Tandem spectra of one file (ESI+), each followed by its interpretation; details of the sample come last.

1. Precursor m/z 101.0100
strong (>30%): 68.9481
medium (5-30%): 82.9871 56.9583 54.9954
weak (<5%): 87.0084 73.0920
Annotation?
Likely inorganic or metal-containing ion. Retention 92 s.

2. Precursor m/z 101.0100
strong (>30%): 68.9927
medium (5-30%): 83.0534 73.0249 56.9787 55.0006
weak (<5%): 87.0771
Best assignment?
Likely inorganic or metal-containing ion. A better scan would help confirm this. Retention 93 s.

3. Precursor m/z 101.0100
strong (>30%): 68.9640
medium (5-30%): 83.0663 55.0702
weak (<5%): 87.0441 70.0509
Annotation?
Likely inorganic or metal-containing ion. A better scan would help confirm this. Retention 94 s.

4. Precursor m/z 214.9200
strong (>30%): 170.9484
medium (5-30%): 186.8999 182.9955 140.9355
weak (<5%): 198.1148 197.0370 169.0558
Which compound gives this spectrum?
Likely inorganic or metal-containing ion. Retention 95 s.

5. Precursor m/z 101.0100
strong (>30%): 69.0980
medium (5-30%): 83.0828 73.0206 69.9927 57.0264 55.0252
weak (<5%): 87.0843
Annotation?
Likely inorganic or metal-containing ion. A better scan would help confirm this. Retention 96 s.

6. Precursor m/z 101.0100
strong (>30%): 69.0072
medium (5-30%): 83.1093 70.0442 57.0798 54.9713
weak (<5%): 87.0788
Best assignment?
Likely inorganic or metal-containing ion. A better scan would help confirm this. Retention 97 s.

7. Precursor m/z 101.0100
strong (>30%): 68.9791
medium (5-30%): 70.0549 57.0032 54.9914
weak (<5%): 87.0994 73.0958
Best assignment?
Likely inorganic or metal-containing ion. A better scan would help confirm this. Retention 98 s.

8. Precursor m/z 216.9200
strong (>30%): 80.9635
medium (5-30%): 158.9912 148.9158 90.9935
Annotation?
Likely inorganic or metal-containing ion. Retention 104 s.

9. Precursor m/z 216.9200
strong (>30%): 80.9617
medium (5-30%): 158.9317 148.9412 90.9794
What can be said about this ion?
Likely inorganic or metal-containing ion. A better scan would help confirm this. Retention 104 s.

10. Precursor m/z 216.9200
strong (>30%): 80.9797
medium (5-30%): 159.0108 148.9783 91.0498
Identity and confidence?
Likely inorganic or metal-containing ion. A better scan would help confirm this. Retention 105 s.

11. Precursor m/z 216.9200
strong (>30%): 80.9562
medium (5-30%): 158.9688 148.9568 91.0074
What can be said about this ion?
Likely inorganic or metal-containing ion. A better scan would help confirm this. Retention 106 s.

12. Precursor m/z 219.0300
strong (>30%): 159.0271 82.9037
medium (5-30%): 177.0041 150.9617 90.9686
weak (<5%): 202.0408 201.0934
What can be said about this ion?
Likely inorganic or metal-containing ion. A better scan would help confirm this. Retention 107 s.

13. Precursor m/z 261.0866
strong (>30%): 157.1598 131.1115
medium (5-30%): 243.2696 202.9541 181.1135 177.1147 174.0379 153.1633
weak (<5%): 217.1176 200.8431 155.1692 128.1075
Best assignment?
The ion is C8H18N2NaO4S+. A better scan would help confirm this. Much of the strong signal is not assigned to this ion. Retention 107 s.

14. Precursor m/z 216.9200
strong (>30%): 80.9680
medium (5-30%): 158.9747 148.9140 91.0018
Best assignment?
Likely inorganic or metal-containing ion. Retention 107 s.

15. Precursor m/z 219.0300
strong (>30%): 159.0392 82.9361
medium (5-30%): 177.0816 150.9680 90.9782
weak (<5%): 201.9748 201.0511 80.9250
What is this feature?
Likely inorganic or metal-containing ion. A better scan would help confirm this. Retention 108 s.

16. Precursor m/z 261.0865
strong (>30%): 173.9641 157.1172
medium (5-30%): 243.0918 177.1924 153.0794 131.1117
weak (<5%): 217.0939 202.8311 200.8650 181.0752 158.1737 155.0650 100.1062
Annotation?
The ion is C8H18N2NaO4S+. A better scan would help confirm this. Retention 108 s.

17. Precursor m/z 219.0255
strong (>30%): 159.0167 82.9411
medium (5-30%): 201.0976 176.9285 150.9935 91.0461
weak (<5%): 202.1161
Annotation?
Likely inorganic or metal-containing ion. A better scan would help confirm this. Retention 109 s.

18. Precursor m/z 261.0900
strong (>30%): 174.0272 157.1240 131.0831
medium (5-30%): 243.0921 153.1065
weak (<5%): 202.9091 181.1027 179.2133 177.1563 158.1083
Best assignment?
The ion is C8H18N2NaO4S+. A better scan would help confirm this. Much of the strong signal is not assigned to this ion. Retention 109 s.

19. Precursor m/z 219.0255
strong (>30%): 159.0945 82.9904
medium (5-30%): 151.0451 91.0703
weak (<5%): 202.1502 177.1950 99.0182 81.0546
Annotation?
Likely inorganic or metal-containing ion. A better scan would help confirm this. Retention 109 s.

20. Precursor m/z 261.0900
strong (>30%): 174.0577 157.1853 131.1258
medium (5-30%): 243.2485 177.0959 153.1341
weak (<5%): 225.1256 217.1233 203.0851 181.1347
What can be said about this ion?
The ion is C8H18N2NaO4S+. A better scan would help confirm this. Much of the strong signal is not assigned to this ion. Retention 110 s.

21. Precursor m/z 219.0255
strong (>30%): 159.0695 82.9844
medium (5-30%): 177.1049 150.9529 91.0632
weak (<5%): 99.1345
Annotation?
Likely inorganic or metal-containing ion. A better scan would help confirm this. Retention 110 s.

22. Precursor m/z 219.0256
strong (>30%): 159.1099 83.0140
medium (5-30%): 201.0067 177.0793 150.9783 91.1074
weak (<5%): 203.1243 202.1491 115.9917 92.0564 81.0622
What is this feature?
Likely inorganic or metal-containing ion. A better scan would help confirm this. Retention 111 s.

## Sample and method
Organism: Homo sapiens
MS platform: LTQ Orbitrap Velos (Thermo Scientific)
Material: maternal plasma
Project: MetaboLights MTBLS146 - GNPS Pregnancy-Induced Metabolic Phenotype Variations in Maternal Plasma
Tags: Homo sapiens
